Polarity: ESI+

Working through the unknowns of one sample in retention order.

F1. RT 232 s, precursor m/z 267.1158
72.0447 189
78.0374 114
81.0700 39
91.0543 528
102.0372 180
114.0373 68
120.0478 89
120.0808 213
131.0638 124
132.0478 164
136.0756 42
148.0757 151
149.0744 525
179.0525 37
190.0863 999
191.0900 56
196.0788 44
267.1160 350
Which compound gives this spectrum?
Tentatively 3-[(2-phenylacetyl)amino]-N-(2-sulfanylethyl)propanamide, O=C(CCNC(=O)Cc1ccccc1)NCCS (C13H18N2O2S, [M+H]+). Estimated probability 0.65.
Fragment ions: 267.1160 C13H19N2O2S+ precursor; 196.0788 C10H14NOS+ (loss of C3H5NO); 190.0863 C11H12NO2+ (loss of C2H7NS); 149.0744 C5H13N2OS+; 148.0757 C9H10NO+; 136.0756 C8H10NO+; 132.0478 C5H10NOS+; 131.0638 C5H11N2S+; 120.0808 C8H10N+; 120.0478 C4H10NOS+; 114.0373 C5H8NS+; 102.0372 C4H8NS+; 91.0543 C7H7+; 78.0374 C2H8NS+; 72.0447 C3H6NO+
Ranked candidates for C13H18N2O2S [M+H]+: 3-[(2-phenylacetyl)amino]-N-(2-sulfanylethyl)propanamide, O=C(CCNC(=O)Cc1ccccc1)NCCS 0.65; none of these 0.35

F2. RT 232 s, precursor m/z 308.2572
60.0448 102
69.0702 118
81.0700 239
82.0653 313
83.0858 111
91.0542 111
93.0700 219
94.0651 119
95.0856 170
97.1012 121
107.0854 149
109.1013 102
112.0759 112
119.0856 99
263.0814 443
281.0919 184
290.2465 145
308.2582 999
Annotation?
Ion formula probably C19H34NO2+. This scan alone may not settle the call. Estimated probability 0.87.
Fragment ions: 308.2582 C19H34NO2+ precursor; 290.2465 C19H32NO+ (loss of H2O); 119.0856 C9H11+; 109.1013 C8H13+; 107.0854 C8H11+; 97.1012 C7H13+; 95.0856 C7H11+; 93.0700 C7H9+; 91.0542 C7H7+; 83.0858 C6H11+; 81.0700 C6H9+; 69.0702 C5H9+

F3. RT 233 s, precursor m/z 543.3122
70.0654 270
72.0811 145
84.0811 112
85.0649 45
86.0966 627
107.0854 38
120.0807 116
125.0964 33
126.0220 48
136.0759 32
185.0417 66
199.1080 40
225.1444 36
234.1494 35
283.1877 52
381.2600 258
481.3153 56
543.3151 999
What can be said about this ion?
Mass differences fit C6H10O5 to 381.2600. Low-mass fragments fit 136.0759 C8H10NO+, 125.0964 C8H13O+, 120.0807 C8H10N+, 107.0854 C8H11+, 86.0966 C5H12N+, 85.0649 C5H9O+, 84.0811 C5H10N+, 72.0811 C4H10N+, 70.0654 C4H8N+. Often a marker: 120.0807 (phenylalanine immonium), 86.0966 (leucine or isoleucine immonium), 84.0811 (lysine or pipecolate immonium); isomers are possible.

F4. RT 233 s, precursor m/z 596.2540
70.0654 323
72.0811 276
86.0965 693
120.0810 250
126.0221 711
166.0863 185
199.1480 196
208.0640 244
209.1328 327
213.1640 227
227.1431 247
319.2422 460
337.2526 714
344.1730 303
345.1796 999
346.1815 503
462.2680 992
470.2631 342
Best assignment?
Tentatively 3-Sulfocholyltaurine, CC(CCC(=O)NCCS(=O)(=O)O)C1CCC2C3C(O)CC4CC(OS(=O)(=O)O)CCC4(C)C3CC(O)C12C or a related isomer (C26H45NO10S2, [M+H]+). Likely class: Steroids and steroid derivatives. Estimated probability 0.52.
Fragment ions: 462.2680 C22H40NO9+; 337.2526 C24H33O+; 319.2422 C24H31+; 227.1431 C16H19O+; 213.1640 C16H21+; 209.1328 C16H17+; 208.0640 C7H14NO4S+; 199.1480 C15H19+; 166.0863 C9H12NO2+; 126.0221 C2H8NO3S+; 120.0810 C8H10N+; 86.0965 C5H12N+; 72.0811 C4H10N+; 70.0654 C4H8N+

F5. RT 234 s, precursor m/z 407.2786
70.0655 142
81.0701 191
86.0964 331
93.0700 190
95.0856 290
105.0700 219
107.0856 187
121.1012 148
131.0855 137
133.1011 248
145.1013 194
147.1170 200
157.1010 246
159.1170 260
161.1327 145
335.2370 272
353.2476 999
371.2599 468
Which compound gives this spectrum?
Mass differences fit 3 H2O to 353.2476. Low-mass fragments fit 161.1327 C12H17+, 159.1170 C12H15+, 157.1010 C12H13+, 147.1170 C11H15+, 145.1013 C11H13+, 133.1011 C10H13+, 131.0855 C10H11+, 121.1012 C9H13+, 107.0856 C8H11+, 105.0700 C8H9+, 95.0856 C7H11+, 93.0700 C7H9+, 86.0964 C5H12N+, 81.0701 C6H9+, 70.0655 C4H8N+. Often a marker: 86.0964 (leucine or isoleucine immonium); isomers are possible.

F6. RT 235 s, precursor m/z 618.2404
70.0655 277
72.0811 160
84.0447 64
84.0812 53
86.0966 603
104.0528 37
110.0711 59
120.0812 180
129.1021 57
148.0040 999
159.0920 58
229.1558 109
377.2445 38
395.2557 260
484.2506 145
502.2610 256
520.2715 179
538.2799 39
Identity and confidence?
Tentatively 3-Sulfocholyltaurine, CC(CCC(=O)NCCS(=O)(=O)O)C1CCC2C3C(O)CC4CC(OS(=O)(=O)O)CCC4(C)C3CC(O)C12C or a related isomer (C26H45NO10S2, [M+Na]+). Likely class: Steroids and steroid derivatives. Estimated probability 0.50.
Fragment ions: 520.2715 C26H43NNaO6S+ (loss of H2O4S); 229.1558 C14H22NaO+; 120.0812 C8H10N+; 86.0966 C5H12N+; 84.0812 C5H10N+; 84.0447 C4H6NO+; 72.0811 C4H10N+; 70.0655 C4H8N+
Ranked candidates for C26H45NO10S2 [M+Na]+: CC(CCC(=O)NCCS(=O)(=O)O)C1CCC2C3C(OS(=O)(=O)O)CC4CC(O)CCC4(C)C3CC(O)C12C 0.10; 3-Sulfocholyltaurine, CC(CCC(=O)NCCS(=O)(=O)O)C1CCC2C3C(O)CC4CC(OS(=O)(=O)O)CCC4(C)C3CC(O)C12C 0.09; CC(CCC(=O)NCCS(=O)(=O)O)C1CCC2C3C(OS(=O)(=O)O)C(O)C4CC(O)CCC4(C)C3CCC12C 0.06; none of these 0.75

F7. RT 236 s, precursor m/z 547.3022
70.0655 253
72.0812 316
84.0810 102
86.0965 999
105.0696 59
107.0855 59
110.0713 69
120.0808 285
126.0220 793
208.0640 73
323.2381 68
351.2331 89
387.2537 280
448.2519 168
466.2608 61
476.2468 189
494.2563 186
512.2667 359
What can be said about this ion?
Likely formula C26H43NO8S ([M+NH4]+, ion C26H47N2O8S+). Estimated probability 0.80.
Fragment ions: 512.2667 C26H42NO7S+ (loss of H2O + NH3); 494.2563 C26H40NO6S+ (loss of 2 H2O + NH3); 476.2468 C26H38NO5S+ (loss of H9NO3); 466.2608 C25H40NO5S+ (loss of CH7NO3); 448.2519 C25H38NO4S+ (loss of CH9NO4); 387.2537 C24H35O4+; 208.0640 C7H14NO4S+; 126.0220 C2H8NO3S+; 120.0808 C8H10N+; 107.0855 C8H11+; 105.0696 C8H9+; 86.0965 C5H12N+; 84.0810 C5H10N+; 72.0812 C4H10N+; 70.0655 C4H8N+

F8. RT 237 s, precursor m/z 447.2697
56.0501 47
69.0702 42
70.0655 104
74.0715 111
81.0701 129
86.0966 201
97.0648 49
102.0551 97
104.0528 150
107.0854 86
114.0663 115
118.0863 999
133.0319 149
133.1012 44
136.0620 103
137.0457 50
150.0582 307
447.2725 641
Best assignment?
Low-mass fragments fit 118.0863 C5H12NO2+, 114.0663 C4H8N3O+, 107.0854 C8H11+, 102.0551 C4H8NO2+, 86.0966 C5H12N+, 81.0701 C6H9+, 74.0715 C2H8N3+, 70.0655 C4H8N+. Often a marker: 86.0966 (leucine or isoleucine immonium); isomers are possible.
